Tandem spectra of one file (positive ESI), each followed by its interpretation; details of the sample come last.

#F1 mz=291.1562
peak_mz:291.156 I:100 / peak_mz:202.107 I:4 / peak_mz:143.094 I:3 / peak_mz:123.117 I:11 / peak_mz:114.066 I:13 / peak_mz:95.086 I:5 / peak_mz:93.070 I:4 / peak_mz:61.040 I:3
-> Best ion formula, uncertain: C15H24NaO4+. This scan alone may not settle the call. Retention 4.9 min.

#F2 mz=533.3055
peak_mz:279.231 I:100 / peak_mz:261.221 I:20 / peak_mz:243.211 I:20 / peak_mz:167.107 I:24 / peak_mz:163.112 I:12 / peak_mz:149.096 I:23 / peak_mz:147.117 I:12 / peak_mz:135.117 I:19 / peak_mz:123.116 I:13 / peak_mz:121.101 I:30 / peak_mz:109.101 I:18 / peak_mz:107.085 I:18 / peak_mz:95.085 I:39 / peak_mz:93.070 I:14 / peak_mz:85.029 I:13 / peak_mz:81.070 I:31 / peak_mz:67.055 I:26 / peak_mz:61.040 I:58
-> By mass alone: 121.101 C9H13+, 95.085 C7H11+, 81.070 C6H9+. Formula candidates: C25H45N2O10+ 0.29. Retention 4.9 min.

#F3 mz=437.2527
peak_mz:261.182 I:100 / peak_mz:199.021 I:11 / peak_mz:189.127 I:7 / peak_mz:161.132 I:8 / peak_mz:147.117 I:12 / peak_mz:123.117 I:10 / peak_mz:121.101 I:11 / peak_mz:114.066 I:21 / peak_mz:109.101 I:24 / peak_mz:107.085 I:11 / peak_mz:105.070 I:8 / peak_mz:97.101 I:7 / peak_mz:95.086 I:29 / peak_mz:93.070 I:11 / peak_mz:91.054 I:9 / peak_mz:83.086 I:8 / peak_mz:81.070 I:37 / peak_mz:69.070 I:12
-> Best ion formula, uncertain: C24H37O7+. Another ion of the same compound would help confirm this. Retention 4.9 min.

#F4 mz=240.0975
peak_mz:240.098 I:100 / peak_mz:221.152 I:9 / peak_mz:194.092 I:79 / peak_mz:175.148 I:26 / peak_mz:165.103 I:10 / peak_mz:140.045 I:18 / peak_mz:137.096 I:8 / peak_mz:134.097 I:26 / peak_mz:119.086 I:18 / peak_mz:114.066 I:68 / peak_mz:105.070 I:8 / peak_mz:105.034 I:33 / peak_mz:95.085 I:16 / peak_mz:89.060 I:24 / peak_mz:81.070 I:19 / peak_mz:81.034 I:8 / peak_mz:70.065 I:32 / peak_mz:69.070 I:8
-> Precursor loses CH2O2 to 194.092. Best ion formula, uncertain: C10H14N3O4+. This spectrum alone may not be enough to confirm it. Retention 4.9 min.

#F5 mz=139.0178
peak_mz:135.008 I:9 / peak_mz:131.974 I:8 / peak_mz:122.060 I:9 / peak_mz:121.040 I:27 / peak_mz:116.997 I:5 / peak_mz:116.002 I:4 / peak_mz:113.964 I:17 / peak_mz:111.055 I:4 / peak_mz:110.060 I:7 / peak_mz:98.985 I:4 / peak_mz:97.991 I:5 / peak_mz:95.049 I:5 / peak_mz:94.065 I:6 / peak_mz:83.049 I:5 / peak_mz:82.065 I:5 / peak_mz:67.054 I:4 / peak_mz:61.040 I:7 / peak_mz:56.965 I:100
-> Reads as calcium adduct ion (CaC4H7N2O+). Retention 4.9 min.

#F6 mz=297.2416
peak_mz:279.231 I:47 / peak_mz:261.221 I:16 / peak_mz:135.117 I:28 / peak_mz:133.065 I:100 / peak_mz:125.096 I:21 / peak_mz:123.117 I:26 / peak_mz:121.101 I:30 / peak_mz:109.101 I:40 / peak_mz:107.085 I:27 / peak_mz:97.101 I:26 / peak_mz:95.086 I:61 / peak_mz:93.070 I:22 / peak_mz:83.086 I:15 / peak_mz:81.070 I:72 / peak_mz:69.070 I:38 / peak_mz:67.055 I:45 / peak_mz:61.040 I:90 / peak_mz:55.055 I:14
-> Precursor loses H2O to 279.231, 2 H2O to 261.221. Best ion formula, uncertain: C18H33O3+. Retention 4.8 min.

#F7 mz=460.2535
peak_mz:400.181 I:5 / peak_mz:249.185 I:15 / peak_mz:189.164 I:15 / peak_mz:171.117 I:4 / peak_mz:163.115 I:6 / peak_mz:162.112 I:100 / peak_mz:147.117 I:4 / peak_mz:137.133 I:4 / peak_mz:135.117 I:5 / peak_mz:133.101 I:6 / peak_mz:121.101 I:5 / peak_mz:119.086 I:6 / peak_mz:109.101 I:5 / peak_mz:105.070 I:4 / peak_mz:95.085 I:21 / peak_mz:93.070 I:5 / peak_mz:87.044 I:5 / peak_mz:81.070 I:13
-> The ion is C22H38NO9+. This scan alone may not settle the call. Retention 4.9 min.

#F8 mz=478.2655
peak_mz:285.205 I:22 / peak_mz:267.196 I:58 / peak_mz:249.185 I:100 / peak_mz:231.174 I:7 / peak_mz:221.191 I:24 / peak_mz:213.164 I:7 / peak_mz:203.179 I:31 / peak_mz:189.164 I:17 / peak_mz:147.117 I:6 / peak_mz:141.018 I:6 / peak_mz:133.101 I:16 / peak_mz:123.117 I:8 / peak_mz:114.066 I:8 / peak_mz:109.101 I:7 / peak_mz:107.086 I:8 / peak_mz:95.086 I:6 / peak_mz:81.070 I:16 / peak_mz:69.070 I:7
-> Ion C22H40NO10+, likely [M+NH4]+ of C22H36O10; structure open. Retention 4.9 min.

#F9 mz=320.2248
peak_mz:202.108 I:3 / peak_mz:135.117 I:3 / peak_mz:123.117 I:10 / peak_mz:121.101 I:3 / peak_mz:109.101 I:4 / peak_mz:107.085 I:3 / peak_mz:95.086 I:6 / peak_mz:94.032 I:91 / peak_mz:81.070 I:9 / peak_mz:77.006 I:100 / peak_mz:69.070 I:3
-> By mass alone: 95.086 C7H11+, 81.070 C6H9+. Formula candidates: C16H34NO3S+ 0.49. Retention 4.8 min.

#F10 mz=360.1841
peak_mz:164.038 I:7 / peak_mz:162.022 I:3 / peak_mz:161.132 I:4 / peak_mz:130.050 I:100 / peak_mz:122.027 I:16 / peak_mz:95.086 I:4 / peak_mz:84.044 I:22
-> Ion C17H30NO5S+, likely [M+H]+ of C17H29NO5S; structure open. Retention 4.9 min.
Candidates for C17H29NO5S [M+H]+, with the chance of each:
- CCCCCCCC=CC(CC(=O)O)SCC(NC(C)=O)C(=O)O (in silico), p=10%
- CCCCCCCCC1OC(=O)CC1SCC(NC(C)=O)C(=O)O (in silico), p=3%
- something else, p=87%

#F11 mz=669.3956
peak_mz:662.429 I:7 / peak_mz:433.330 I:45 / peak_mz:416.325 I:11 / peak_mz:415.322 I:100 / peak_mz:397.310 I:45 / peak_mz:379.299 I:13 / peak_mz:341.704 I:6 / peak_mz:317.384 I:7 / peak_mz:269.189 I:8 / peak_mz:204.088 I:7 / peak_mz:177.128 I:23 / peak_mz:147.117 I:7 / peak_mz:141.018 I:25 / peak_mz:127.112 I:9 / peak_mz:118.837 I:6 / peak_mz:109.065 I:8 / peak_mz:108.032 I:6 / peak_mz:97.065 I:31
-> By mass alone: 127.112 C8H15O+, 109.065 C7H9O+, 97.065 C6H9O+. Retention 4.9 min.

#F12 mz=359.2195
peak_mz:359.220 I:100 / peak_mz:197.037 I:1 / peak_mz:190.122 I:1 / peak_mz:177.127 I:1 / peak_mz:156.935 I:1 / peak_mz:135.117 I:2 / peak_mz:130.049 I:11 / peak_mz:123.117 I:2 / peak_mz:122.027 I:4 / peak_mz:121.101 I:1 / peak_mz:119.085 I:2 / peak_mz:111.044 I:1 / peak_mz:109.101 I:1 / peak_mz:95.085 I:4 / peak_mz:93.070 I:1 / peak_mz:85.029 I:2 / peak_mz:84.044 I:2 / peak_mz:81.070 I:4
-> Best ion formula, uncertain: C20H32NaO4+. Another ion of the same compound would help confirm this. Retention 4.8 min.

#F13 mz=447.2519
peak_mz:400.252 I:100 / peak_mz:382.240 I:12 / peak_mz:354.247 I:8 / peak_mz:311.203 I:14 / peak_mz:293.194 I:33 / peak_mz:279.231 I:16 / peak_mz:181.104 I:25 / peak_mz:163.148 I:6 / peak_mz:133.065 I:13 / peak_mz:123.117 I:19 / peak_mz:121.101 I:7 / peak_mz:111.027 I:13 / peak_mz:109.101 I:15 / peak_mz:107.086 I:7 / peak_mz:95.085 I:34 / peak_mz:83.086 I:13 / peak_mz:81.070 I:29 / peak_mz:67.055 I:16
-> Ion C21H39N2O6S+, likely [M+H]+ of C21H38N2O6S; structure open. Retention 4.9 min.
Candidates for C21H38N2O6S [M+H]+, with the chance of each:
- 10-cys-9-nitro-octadecenoic acid, CCCCCCC=CC(SCC(N)C(=O)O)C(CCCCCCCC(=O)O)[N+](=O)[O-], p=15%
- 12-cys-9-nitro-octadecenoic acid, CCCCCCC(CC=C(CCCCCCCC(=O)O)[N+](=O)[O-])SCC(N)C(=O)O, p=9%
- 9-Cys-12-nitro-octadecenoic acid, CCCCCCC(=CCC(CCCCCCCC(=O)O)SCC(N)C(=O)O)[N+](=O)[O-], p=7%
- 11-cys-12-nitro-octadecenoic acid, CCCCCCC(C(C=CCCCCCCCC(=O)O)SCC(N)C(=O)O)[N+](=O)[O-], p=5%
- something else, p=64%

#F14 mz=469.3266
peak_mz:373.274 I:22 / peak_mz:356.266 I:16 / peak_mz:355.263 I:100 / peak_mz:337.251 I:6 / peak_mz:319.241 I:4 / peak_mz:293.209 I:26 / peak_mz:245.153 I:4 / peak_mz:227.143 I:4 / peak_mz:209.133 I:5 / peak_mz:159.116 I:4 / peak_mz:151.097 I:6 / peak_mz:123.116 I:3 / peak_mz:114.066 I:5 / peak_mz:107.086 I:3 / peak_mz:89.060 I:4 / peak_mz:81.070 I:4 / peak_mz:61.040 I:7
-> Ion C25H45N2O6+, likely [M+NH4]+ of C25H41NO6; structure open. Retention 5.0 min.
Candidates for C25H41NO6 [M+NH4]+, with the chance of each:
- CC(CCC(=O)O)C1CCC2C3C(O)CC4CC(OC(N)=O)CCC4(C)C3CC(O)C12C (in silico), p=22%
- something else, p=78%

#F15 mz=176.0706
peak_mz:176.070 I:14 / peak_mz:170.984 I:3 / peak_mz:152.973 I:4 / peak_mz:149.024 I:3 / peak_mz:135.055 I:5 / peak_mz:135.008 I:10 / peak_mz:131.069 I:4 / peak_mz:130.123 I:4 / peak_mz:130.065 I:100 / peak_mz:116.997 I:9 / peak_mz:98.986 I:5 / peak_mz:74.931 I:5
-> Precursor loses CH2O2 to 130.065. Tentatively Indole-3-acetic acid, O=C(O)Cc1c[nH]c2ccccc12 (C10H9NO2, [M+H]+). Retention 4.9 min.
Candidates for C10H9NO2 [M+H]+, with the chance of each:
- Indole-3-acetic acid, O=C(O)Cc1c[nH]c2ccccc12, p=56%
- something else, p=44%

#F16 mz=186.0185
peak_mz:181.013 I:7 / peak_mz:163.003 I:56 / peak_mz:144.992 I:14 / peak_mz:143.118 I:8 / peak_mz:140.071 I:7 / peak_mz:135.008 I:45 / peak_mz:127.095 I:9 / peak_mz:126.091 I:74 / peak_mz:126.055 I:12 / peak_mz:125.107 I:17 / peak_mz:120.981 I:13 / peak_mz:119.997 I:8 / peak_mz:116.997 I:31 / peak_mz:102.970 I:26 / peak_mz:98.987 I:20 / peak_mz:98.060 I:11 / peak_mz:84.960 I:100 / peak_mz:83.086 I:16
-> Not annotated. Retention 4.9 min.

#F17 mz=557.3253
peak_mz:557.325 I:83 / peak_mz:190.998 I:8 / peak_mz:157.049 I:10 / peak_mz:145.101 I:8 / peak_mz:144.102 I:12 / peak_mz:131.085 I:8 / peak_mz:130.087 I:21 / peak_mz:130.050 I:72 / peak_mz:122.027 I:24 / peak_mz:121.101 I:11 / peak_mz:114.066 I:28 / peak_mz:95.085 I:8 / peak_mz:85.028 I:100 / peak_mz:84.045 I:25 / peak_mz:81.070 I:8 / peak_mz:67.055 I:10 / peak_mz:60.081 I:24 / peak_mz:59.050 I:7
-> By mass alone: 130.050 C5H8NO3+, 114.066 C4H8N3O+, 85.028 C4H5O2+. Retention 4.9 min.

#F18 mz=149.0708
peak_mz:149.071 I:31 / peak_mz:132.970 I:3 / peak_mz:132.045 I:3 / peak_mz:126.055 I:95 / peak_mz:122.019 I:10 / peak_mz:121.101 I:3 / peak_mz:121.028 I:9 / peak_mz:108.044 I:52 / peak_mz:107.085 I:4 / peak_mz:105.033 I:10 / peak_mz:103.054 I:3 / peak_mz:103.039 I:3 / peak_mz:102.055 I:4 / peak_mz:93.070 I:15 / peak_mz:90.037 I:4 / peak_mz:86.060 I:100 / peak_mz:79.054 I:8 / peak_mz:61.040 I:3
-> Best ion formula, uncertain: C8H9N2O+. Retention 4.8 min.

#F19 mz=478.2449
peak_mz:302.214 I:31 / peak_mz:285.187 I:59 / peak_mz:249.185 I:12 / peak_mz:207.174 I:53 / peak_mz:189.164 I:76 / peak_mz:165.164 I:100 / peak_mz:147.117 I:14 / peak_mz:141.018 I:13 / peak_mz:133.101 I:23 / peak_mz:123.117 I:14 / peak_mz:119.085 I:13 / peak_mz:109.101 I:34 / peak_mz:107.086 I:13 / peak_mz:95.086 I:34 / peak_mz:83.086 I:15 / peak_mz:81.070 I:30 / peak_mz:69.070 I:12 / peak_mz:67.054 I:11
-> Precursor loses C6H8O6 to 302.214. By mass alone: 165.164 C12H21+, 109.101 C8H13+, 95.086 C7H11+. Retention 4.8 min.

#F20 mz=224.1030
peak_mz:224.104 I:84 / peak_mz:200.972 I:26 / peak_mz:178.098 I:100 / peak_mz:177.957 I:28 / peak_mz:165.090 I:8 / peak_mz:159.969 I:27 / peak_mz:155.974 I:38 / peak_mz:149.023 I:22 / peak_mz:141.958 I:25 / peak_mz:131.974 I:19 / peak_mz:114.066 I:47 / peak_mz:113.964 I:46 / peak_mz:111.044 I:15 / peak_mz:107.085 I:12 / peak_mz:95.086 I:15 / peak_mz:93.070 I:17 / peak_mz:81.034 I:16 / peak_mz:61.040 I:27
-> Precursor loses CH2O2 to 178.098. By mass alone: 114.066 C4H8N3O+, 93.070 C7H9+, 81.034 C5H5O+. Retention 4.9 min.

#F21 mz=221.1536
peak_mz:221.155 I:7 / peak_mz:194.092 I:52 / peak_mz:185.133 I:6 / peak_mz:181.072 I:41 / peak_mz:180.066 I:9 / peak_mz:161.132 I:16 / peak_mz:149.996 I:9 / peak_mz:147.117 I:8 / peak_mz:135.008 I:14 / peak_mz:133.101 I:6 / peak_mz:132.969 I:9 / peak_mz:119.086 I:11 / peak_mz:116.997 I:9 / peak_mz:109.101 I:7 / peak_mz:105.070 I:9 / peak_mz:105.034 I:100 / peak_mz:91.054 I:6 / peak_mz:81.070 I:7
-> Precursor loses C2H4O2 to 161.132. Best ion formula, uncertain: C14H21O2+. Retention 4.9 min.

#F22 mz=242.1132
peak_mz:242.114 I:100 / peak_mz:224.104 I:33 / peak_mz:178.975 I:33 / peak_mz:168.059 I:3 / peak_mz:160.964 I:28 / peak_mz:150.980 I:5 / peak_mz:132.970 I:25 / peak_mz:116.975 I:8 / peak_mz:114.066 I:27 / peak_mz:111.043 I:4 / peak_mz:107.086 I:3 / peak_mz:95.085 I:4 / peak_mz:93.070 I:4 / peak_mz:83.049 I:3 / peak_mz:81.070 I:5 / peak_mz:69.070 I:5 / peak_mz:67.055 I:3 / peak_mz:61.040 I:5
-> By mass alone: 93.070 C7H9+, 81.070 C6H9+, 69.070 C5H9+. Retention 4.9 min.

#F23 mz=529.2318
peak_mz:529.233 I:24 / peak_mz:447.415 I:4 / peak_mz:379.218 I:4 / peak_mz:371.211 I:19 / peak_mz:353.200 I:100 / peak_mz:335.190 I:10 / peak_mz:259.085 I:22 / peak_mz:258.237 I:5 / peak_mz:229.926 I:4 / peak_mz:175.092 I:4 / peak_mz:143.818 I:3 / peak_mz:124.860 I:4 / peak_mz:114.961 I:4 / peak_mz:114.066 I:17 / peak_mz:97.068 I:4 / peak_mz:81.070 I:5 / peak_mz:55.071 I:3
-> Precursor loses C6H8O6 to 353.200. Formula candidates: C23H37N4O8S+ 0.08. Retention 4.8 min.

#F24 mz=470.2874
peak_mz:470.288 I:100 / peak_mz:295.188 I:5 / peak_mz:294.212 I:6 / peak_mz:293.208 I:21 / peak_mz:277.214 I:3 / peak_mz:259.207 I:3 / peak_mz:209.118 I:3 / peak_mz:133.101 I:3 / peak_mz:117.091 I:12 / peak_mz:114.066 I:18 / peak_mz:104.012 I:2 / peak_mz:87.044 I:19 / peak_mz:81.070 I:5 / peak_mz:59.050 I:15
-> Ion C26H41NNaO5+, likely [M+Na]+ of C26H41NO5; structure open. Likely class: Steroids and steroid derivatives. Another ion of the same compound would help confirm this. Retention 4.8 min.

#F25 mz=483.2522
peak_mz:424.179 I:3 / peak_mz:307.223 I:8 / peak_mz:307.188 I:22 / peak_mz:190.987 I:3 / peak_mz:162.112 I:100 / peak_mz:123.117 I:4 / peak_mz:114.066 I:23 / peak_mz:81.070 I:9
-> By mass alone: 162.112 C7H16NO3+, 114.066 C4H8N3O+, 81.070 C6H9+. Retention 4.9 min.

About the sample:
Sample origin: Homo sapiens
Acquired on: Q Exactive
Material: urine
Clinical group: type 1 diabetes, overweight
Method: C18 RP-UHPLC, positive mode, Q Exactive
Data set: IIN - Seed Urine Data
MassIVE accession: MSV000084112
